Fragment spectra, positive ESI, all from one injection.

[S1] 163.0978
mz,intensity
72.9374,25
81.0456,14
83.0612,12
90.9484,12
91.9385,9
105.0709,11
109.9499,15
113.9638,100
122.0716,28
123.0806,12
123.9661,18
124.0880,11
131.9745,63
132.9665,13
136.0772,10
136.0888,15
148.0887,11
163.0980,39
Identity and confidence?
The ion is C8H11N4+. This scan alone may not settle the call. Much of the strong signal is not assigned to this ion. Elutes at 4.7 min.

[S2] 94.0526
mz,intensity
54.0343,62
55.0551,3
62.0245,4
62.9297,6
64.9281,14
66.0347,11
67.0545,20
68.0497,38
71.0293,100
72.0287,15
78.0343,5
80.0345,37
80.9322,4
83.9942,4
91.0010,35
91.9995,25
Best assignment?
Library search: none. No confident formula. Small ions: 66.0347 C4H4N+, 54.0343 C3H4N+. Elutes at 4.7 min.

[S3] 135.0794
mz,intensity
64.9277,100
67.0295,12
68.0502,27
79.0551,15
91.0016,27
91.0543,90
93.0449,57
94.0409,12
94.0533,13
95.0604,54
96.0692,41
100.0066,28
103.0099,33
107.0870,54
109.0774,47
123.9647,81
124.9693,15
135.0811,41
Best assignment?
Best ion formula, uncertain: C9H11O+. This spectrum alone may not be enough to confirm it. Much of the strong signal is not assigned to this ion. Elutes at 4.8 min.

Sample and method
Species: Mus musculus
Instrument: Q-Exactive
Preparation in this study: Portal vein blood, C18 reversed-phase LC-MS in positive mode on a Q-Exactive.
Genotype: LDLR knockout
Material: portal vein blood
Method: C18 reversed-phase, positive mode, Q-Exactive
Medium: high-fat diet
Dataset: Mouse Blood Metabolites
Tags: Mouse, Blood
MassIVE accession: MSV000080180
